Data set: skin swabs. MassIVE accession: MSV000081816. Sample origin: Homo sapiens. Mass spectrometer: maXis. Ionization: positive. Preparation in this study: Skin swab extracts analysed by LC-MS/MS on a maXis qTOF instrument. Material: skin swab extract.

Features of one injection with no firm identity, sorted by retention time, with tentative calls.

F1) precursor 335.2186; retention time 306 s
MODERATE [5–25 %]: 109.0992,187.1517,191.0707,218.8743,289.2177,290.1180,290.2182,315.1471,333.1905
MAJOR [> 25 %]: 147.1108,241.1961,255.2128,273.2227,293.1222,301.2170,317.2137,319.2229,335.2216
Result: The ion is C20H31O4+. A better scan would help confirm this.

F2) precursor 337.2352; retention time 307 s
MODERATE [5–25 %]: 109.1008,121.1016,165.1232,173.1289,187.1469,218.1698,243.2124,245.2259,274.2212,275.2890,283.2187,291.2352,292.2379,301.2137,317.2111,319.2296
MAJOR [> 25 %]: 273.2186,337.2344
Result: Likely formula C20H32O4 ([M+H]+, ion C20H33O4+).
Peak formulas, by exact mass: 337.2344 = C20H33O4+ (precursor); 319.2296 = C20H31O3+ loss of H2O; 301.2137 = C20H29O2+ loss of 2 H2O; 273.2186 = C19H29O+ loss of CH2O2 + H2O; 245.2259 = C18H29+ loss of C2H4O4; 243.2124 = C18H27+ loss of C2H6O4; 187.1469 = C14H19+; 121.1016 = C9H13+; 109.1008 = C8H13+

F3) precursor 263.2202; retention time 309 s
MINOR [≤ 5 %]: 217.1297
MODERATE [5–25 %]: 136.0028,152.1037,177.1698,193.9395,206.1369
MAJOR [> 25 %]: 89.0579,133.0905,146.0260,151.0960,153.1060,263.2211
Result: The ion is C14H31O4+. A better scan would help confirm this.

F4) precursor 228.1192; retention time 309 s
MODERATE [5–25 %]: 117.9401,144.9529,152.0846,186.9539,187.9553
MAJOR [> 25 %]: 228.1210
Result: Ion formula probably C9H19NNaO4+. Another ion of the same compound would help confirm this.

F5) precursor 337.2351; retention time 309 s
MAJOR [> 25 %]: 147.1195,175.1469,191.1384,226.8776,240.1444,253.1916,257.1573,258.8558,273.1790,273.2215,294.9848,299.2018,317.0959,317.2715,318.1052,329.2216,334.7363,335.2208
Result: Precursor loses CH2O2 + H2O to 273.2215.

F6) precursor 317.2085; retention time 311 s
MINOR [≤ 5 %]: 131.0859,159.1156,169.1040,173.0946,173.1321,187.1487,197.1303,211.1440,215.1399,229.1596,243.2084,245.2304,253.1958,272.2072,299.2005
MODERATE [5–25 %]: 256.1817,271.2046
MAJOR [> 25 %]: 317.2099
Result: Likely formula C20H28O3 ([M+H]+, ion C20H29O3+).
Ranked candidates for C20H28O3 [M+H]+: 7-oxo-13-epi-pimara-8,15-dien-18-oic acid, C=CC1(C)CCC2=C(C1)C(=O)CC1C(C)(C(=O)O)CCCC21C, p=0.20; Gibberellin A12 aldehyde, C=C1CC23CC1CCC2C1(C)CCCC(C)(C(=O)O)C1C3C=O, p=0.15; C=CC1(C)CCC2=C(CCC3C(C)(C(=O)O)CCCC23C)C1=O, p=0.08; none of these, p=0.57
Peak formulas, by exact mass: 317.2099 = C20H29O3+ (precursor); 299.2005 = C20H27O2+ loss of H2O; 271.2046 = C19H27O+ loss of CH2O2; 253.1958 = C19H25+ loss of CH2O2 + H2O; 243.2084 = C18H27+ loss of C2H2O3; 229.1596 = C16H21O+ loss of C4H8O2; 197.1303 = C15H17+; 187.1487 = C14H19+; 173.1321 = C13H17+; 173.0946 = C12H13O+; 159.1156 = C12H15+; 131.0859 = C10H11+

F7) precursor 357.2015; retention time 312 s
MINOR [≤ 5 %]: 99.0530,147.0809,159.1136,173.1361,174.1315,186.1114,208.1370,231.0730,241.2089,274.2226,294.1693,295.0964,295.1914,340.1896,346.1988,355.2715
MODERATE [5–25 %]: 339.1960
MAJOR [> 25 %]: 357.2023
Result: Ion formula probably C20H30NaO4+. A better scan would help confirm this.

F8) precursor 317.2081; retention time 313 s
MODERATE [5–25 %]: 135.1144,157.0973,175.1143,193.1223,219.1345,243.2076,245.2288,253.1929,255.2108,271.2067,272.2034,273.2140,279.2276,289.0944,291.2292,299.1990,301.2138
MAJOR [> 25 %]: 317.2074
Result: The ion is C20H29O3+. A better scan would help confirm this.

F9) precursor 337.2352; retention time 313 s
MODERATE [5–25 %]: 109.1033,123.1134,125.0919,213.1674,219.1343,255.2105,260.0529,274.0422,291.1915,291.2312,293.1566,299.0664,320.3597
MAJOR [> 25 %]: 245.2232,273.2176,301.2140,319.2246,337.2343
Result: Likely formula C20H32O4 ([M+H]+, ion C20H33O4+).

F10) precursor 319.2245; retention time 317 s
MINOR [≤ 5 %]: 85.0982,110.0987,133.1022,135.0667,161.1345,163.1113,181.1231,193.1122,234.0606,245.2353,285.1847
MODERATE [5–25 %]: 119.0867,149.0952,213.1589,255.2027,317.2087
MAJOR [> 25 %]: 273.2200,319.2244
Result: Ion formula probably C20H31O3+.
Peak formulas, by exact mass: 319.2244 = C20H31O3+ (precursor); 285.1847 = C19H25O2+ loss of CH6O; 273.2200 = C19H29O+ loss of CH2O2; 181.1231 = C11H17O2+; 163.1113 = C11H15O+; 149.0952 = C10H13O+; 133.1022 = C10H13+; 119.0867 = C9H11+

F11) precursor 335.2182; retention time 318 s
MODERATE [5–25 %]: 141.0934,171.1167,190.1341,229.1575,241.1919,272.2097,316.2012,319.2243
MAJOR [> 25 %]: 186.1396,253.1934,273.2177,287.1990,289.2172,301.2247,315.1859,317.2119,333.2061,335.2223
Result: Ion formula probably C20H31O4+. A better scan would help confirm this.
Peak formulas, by exact mass: 335.2223 = C20H31O4+ (precursor); 317.2119 = C20H29O3+ loss of H2O; 289.2172 = C19H29O2+ loss of CH2O2; 287.1990 = C19H27O2+ loss of CH4O2; 273.2177 = C19H29O+ loss of CH2O3; 253.1934 = C19H25+ loss of CH6O4; 241.1919 = C18H25+ loss of C2H6O4; 229.1575 = C16H21O+; 171.1167 = C13H15+

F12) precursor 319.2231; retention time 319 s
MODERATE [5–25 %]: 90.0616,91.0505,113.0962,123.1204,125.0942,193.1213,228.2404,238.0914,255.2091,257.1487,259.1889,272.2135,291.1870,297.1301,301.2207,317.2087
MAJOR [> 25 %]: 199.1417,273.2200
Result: The ion is C20H31O3+. A better scan would help confirm this.

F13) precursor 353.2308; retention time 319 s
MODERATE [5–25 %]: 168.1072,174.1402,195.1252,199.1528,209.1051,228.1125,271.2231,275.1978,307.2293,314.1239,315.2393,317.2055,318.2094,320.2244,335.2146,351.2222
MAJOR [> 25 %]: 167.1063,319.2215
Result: Ion formula probably C20H33O5+. Some main peaks are unassigned, so the spectrum may be mixed.

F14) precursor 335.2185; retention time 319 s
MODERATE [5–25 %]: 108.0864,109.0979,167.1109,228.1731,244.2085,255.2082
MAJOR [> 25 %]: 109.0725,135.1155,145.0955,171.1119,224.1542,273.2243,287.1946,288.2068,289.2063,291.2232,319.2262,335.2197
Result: The ion is C20H31O4+. A better scan would help confirm this. Some main peaks are unassigned, so the spectrum may be mixed.

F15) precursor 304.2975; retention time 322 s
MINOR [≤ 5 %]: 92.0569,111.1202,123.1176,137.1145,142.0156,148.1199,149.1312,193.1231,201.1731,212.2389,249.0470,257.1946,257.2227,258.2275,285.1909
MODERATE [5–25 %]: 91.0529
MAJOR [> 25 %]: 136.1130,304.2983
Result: Ion formula probably C21H38N+.
Peak formulas, by exact mass: 304.2983 = C21H38N+ (precursor); 212.2389 = C14H30N+ loss of C7H8; 149.1312 = C11H17+; 136.1130 = C9H14N+; 123.1176 = C9H15+; 91.0529 = C7H7+

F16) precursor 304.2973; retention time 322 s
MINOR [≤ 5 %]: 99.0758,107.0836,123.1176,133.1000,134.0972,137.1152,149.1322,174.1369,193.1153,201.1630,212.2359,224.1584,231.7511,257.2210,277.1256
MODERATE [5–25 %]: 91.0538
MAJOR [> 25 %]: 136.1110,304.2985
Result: Ion formula probably C21H38N+.
Ranked candidates: Benzododecinium, CCCCCCCCCCCC[N+](C)(C)Cc1ccccc1 as [M]+, p=0.07; N-(3-phenylpropyl)dodecan-1-amine, CCCCCCCCCCCCNCCCc1ccccc1 as [M+H]+, p=0.04; none of these, p=0.89
Peak formulas, by exact mass: 304.2985 = C21H38N+ (precursor); 212.2359 = C14H30N+ loss of C7H8; 136.1110 = C9H14N+; 134.0972 = C9H12N+; 123.1176 = C9H15+; 91.0538 = C7H7+

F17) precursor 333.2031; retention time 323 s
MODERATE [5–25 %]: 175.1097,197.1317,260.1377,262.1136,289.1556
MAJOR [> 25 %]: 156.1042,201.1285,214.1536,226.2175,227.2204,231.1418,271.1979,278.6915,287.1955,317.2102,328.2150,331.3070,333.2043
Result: The ion is C20H29O4+. A better scan would help confirm this. Some main peaks are unassigned, so the spectrum may be mixed.

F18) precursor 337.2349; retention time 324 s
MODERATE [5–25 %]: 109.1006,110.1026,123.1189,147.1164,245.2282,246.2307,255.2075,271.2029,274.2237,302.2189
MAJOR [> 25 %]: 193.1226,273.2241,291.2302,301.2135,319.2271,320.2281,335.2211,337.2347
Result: Ion formula probably C20H33O4+.
Peak formulas, by exact mass: 337.2347 = C20H33O4+ (precursor); 319.2271 = C20H31O3+ loss of H2O; 301.2135 = C20H29O2+ loss of 2 H2O; 291.2302 = C19H31O2+ loss of CH2O2; 273.2241 = C19H29O+ loss of CH2O2 + H2O; 271.2029 = C19H27O+ loss of CH6O3; 255.2075 = C19H27+ loss of CH6O4; 245.2282 = C18H29+ loss of C2H4O4; 193.1226 = C12H17O2+; 147.1164 = C11H15+; 109.1006 = C8H13+

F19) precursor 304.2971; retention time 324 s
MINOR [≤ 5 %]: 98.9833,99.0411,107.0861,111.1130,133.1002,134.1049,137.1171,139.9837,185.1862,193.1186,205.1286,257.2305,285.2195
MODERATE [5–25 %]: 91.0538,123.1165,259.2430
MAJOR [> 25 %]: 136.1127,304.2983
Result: Ion formula probably C21H38N+. A better scan would help confirm this.
Peak formulas, by exact mass: 304.2983 = C21H38N+ (precursor); 259.2430 = C19H31+ loss of C2H7N; 136.1127 = C9H14N+; 133.1002 = C10H13+; 123.1165 = C9H15+; 107.0861 = C8H11+; 91.0538 = C7H7+

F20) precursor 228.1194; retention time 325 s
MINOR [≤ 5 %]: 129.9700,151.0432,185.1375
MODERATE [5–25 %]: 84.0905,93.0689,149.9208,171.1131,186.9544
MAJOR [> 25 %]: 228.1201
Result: The ion is C9H19NNaO4+. Another ion of the same compound would help confirm this.

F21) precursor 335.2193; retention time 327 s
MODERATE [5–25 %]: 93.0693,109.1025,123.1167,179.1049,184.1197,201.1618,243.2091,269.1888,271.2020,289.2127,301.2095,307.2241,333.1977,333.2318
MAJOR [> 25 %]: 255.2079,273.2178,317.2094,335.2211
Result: Ion formula probably C20H31O4+.
Peak formulas, by exact mass: 335.2211 = C20H31O4+ (precursor); 317.2094 = C20H29O3+ loss of H2O; 307.2241 = C19H31O3+ loss of CO; 289.2127 = C19H29O2+ loss of CH2O2; 273.2178 = C19H29O+ loss of CH2O3; 271.2020 = C19H27O+ loss of CH2O2 + H2O; 269.1888 = C19H25O+ loss of CH6O3; 255.2079 = C19H27+ loss of CH4O4; 243.2091 = C18H27+ loss of C2H4O4; 201.1618 = C15H21+; 179.1049 = C11H15O2+; 123.1167 = C9H15+; 109.1025 = C8H13+; 93.0693 = C7H9+

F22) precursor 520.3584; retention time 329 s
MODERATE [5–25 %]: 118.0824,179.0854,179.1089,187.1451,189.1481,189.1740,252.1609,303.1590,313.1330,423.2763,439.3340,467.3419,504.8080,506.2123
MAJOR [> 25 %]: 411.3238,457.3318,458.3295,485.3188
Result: Ion formula probably C30H50NO6+. A better scan would help confirm this.
Peak formulas, by exact mass: 458.3295 = C28H44NO4+ loss of C2H6O2; 457.3318 = C29H45O4+ loss of CH5NO2; 411.3238 = C28H43O2+; 303.1590 = C18H23O4+; 252.1609 = C14H22NO3+; 189.1481 = C10H21O3+; 179.0854 = C14H11+

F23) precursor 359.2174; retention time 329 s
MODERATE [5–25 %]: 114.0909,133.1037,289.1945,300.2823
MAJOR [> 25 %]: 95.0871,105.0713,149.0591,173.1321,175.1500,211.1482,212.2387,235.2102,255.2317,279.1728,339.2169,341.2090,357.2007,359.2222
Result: The ion is C20H32NaO4+. A better scan would help confirm this.

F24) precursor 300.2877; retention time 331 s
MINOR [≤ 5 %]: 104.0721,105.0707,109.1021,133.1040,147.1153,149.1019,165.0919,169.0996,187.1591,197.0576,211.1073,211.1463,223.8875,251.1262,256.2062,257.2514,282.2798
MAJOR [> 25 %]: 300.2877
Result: Ion formula probably C18H38NO2+.

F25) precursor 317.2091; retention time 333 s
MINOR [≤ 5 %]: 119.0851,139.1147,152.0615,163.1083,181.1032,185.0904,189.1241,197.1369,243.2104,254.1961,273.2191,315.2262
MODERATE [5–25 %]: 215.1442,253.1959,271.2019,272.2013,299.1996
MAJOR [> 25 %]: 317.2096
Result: Likely formula C20H28O3 ([M+H]+, ion C20H29O3+).
